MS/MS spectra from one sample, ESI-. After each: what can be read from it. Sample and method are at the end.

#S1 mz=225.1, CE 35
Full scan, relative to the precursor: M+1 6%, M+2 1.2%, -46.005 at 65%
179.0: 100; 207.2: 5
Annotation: Best ion formula, uncertain: C7H13O8-. A better scan would help confirm this. tR 25.1 min.

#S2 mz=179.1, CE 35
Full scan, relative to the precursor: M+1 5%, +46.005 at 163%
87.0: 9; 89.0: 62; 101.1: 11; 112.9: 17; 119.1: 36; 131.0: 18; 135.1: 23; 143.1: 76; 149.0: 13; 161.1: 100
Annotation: Best ion formula, uncertain: C6H11O6-. This ion alone may not settle the call. tR 24.5 min.

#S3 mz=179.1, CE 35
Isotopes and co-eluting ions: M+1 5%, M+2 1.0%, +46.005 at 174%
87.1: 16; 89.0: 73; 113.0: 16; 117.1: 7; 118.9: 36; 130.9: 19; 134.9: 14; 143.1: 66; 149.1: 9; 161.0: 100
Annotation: Best ion formula, uncertain: C6H11O6-. This ion alone may not settle the call. tR 24.5 min.

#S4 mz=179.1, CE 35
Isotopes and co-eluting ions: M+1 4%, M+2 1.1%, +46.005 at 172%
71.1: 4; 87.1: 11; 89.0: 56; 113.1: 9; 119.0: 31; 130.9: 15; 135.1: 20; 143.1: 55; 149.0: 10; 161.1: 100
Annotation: Best ion formula, uncertain: C6H11O6-. This ion alone may not settle the call. tR 23.7 min.

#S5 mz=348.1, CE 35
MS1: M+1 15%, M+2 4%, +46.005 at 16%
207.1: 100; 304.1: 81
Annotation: Best ion formula, uncertain: C16H18N3O4S-. A better scan would help confirm this. tR 24.2 min.

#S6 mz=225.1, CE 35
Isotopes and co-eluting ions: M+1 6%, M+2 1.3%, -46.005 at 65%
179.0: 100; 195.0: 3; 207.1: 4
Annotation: Best ion formula, uncertain: C7H13O8-. A better scan would help confirm this. tR 25.1 min.

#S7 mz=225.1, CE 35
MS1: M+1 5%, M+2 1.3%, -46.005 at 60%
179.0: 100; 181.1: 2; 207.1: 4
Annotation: Best ion formula, uncertain: C7H13O8-. A better scan would help confirm this. tR 24.6 min.

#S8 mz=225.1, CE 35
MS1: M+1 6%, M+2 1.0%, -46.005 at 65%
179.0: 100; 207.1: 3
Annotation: Best ion formula, uncertain: C7H13O8-. A better scan would help confirm this. tR 24.9 min.

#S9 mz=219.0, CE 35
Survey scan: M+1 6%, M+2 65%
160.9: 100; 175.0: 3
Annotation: Best ion formula, uncertain: C8H5Cl2O3-. A better scan would help confirm this. tR 24.3 min.

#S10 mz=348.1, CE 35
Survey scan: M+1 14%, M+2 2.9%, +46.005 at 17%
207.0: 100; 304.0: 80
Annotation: Best ion formula, uncertain: C16H18N3O4S-. A better scan would help confirm this. tR 24.3 min.

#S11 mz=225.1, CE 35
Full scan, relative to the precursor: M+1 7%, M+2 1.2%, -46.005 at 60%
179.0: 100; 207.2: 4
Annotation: Best ion formula, uncertain: C7H13O8-. A better scan would help confirm this. tR 24.9 min.

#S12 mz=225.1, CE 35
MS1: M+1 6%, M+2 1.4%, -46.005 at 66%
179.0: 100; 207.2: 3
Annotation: Best ion formula, uncertain: C7H13O8-. A better scan would help confirm this. (p = 0.88). tR 24.7 min.

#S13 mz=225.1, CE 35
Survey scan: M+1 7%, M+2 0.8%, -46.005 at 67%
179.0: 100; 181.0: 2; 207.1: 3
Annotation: Best ion formula, uncertain: C7H13O8-. A better scan would help confirm this. tR 24.7 min.

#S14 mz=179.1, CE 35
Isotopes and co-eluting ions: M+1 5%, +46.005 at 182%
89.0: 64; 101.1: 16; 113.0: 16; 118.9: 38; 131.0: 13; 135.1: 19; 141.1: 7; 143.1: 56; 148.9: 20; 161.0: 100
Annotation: Best ion formula, uncertain: C6H11O6-. This ion alone may not settle the call. tR 24.5 min.

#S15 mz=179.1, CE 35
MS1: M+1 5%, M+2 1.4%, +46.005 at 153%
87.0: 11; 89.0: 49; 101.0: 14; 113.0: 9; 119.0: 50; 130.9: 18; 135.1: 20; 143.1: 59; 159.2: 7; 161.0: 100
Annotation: Best ion formula, uncertain: C6H11O6-. This ion alone may not settle the call. tR 23.9 min.

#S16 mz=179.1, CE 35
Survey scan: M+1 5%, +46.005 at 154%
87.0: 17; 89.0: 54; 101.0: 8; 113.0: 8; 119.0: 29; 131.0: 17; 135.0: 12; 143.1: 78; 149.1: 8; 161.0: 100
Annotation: Best ion formula, uncertain: C6H11O6-. A better scan would help confirm this. tR 25.1 min.

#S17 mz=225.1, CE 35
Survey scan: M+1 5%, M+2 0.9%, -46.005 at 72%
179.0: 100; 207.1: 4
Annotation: Best ion formula, uncertain: C7H13O8-. A better scan would help confirm this. tR 24.9 min.

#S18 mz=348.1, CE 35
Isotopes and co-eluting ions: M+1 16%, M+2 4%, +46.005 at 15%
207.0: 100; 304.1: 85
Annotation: Tentatively Ampicillin, CC1(C)SC2C(NC(=O)C(N)c3ccccc3)C(=O)N2C1C(=O)O or a related isomer (C16H19N3O4S, [M-H]-). A better scan would help confirm this. (p = 0.61). tR 24.2 min.
Chance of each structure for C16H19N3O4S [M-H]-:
- Ampicillin, CC1(C)SC2C(NC(=O)C(N)c3ccccc3)C(=O)N2C1C(=O)O: 0.26
- Penicillin T, CC1(C)SC2C(NC(=O)Cc3ccc(N)cc3)C(=O)N2C1C(=O)O: 0.07
- none of these: 0.67

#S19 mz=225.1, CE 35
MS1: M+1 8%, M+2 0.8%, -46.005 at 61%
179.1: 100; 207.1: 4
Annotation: Best ion formula, uncertain: C7H13O8-. A better scan would help confirm this. tR 25.1 min.

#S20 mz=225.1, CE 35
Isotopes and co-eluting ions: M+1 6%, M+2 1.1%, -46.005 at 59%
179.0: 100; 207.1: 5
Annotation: Best ion formula, uncertain: C7H13O8-. A better scan would help confirm this. tR 23.6 min.

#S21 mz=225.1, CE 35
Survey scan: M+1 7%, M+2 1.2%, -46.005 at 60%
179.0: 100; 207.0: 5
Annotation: Best ion formula, uncertain: C7H13O8-. A better scan would help confirm this. tR 23.7 min.

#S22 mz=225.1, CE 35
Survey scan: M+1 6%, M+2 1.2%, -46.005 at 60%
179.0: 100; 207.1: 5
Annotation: Best ion formula, uncertain: C7H13O8-. A better scan would help confirm this. tR 24.4 min.

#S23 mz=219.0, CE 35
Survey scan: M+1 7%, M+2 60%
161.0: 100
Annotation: Tentatively 2,4-Dichlorophenoxyacetic acid, O=C(O)COc1ccc(Cl)cc1Cl or a related isomer (C8H6Cl2O3, [M-H]-). (p = 0.66). tR 24.7 min.
Chance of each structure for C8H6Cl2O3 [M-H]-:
- 2,4-Dichlorophenoxyacetic acid, O=C(O)COc1ccc(Cl)cc1Cl: 0.33
- 3,4-dichlorophenoxyacetic acid, O=C(O)COc1ccc(Cl)c(Cl)c1: 0.04
- none of these: 0.63

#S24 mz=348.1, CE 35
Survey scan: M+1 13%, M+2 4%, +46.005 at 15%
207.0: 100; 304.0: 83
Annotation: Tentatively Ampicillin, CC1(C)SC2C(NC(=O)C(N)c3ccccc3)C(=O)N2C1C(=O)O or a related isomer (C16H19N3O4S, [M-H]-). A better scan would help confirm this. (p = 0.61). tR 24.4 min.
Chance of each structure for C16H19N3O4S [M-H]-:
- Ampicillin, CC1(C)SC2C(NC(=O)C(N)c3ccccc3)C(=O)N2C1C(=O)O: 0.26
- Penicillin T, CC1(C)SC2C(NC(=O)Cc3ccc(N)cc3)C(=O)N2C1C(=O)O: 0.07
- none of these: 0.67

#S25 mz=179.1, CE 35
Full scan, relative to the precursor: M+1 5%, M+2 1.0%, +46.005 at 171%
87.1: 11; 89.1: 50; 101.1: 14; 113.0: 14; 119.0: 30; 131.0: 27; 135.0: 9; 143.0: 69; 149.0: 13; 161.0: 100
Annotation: Best ion formula, uncertain: C6H11O6-. This ion alone may not settle the call. tR 23.9 min.

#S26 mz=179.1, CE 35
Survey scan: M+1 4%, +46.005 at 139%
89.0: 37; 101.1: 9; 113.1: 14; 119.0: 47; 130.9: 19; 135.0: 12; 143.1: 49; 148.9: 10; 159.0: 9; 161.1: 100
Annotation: Best ion formula, uncertain: C6H11O6-. A better scan would help confirm this. tR 24.9 min.

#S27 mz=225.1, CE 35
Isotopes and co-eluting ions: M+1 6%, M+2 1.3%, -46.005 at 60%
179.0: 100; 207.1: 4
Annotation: Best ion formula, uncertain: C7H13O8-. A better scan would help confirm this. tR 23.7 min.

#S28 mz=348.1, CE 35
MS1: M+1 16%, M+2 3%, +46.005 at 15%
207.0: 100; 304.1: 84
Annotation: Tentatively Ampicillin, CC1(C)SC2C(NC(=O)C(N)c3ccccc3)C(=O)N2C1C(=O)O or a related isomer (C16H19N3O4S, [M-H]-). A better scan would help confirm this. (p = 0.56). tR 24.8 min.
Chance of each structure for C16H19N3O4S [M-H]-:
- Ampicillin, CC1(C)SC2C(NC(=O)C(N)c3ccccc3)C(=O)N2C1C(=O)O: 0.56
- CC1(C)SC2CN(NC(=O)Cc3ccccc3)C(=O)N2C1C(=O)O: 0.06
- Penicillin T, CC1(C)SC2C(NC(=O)Cc3ccc(N)cc3)C(=O)N2C1C(=O)O: 0.06
- cephradine, CC1=C(C(=O)O)N2C(=O)C(NC(=O)C(N)C3=CCC=CC3)C2SC1: 0.04
- none of these: 0.28

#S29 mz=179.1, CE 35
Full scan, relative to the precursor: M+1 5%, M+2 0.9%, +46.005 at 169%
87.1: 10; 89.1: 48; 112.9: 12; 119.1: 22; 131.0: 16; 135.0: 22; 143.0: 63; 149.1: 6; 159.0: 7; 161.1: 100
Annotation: Best ion formula, uncertain: C6H11O6-. This ion alone may not settle the call. tR 23.6 min.

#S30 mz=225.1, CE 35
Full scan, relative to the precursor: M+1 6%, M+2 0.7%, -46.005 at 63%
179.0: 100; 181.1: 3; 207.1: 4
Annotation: Best ion formula, uncertain: C7H13O8-. A better scan would help confirm this. tR 24.7 min.

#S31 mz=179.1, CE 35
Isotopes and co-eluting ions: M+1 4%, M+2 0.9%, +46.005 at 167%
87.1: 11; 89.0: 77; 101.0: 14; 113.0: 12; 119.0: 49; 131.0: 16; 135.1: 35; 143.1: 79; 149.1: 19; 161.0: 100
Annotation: Best ion formula, uncertain: C6H11O6-. This ion alone may not settle the call. tR 23.7 min.

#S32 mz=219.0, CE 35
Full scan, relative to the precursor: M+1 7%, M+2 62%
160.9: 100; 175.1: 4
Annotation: Best ion formula, uncertain: C8H5Cl2O3-. tR 23.7 min.

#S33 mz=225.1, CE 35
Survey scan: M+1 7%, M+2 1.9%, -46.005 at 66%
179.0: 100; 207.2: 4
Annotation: Best ion formula, uncertain: C7H13O8-. A better scan would help confirm this. tR 24.8 min.

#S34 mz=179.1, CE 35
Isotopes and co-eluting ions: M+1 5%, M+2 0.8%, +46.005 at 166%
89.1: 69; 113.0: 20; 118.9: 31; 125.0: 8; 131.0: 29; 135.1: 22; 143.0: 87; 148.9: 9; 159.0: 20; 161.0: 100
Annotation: Best ion formula, uncertain: C6H11O6-. This ion alone may not settle the call. tR 23.7 min.

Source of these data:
Listed for the study as a whole: Jatropha curcas, blank sample
Instrument: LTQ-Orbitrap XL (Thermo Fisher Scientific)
This injection: isolate: KDRI2022_SE15_JC0004; dev stage: stage 4; tissue: fruit
Project: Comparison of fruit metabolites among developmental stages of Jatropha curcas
